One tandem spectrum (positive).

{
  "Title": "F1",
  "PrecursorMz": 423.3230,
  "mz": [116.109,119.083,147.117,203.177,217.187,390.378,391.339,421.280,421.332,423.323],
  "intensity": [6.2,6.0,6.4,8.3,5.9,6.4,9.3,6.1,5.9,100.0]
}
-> Ion formula C27H44NaO2+; adduct and structure open. Another ion of the same compound would help confirm this. It comes off at 8.9 min.

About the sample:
Sample origin: Cyanobacteria
Acquired on: maXis
Study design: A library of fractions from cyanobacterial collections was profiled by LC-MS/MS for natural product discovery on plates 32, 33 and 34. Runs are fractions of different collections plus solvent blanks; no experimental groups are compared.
Dataset: Cyanobacteria Plate 32 33 34
Tags: cyanobacterial extracts
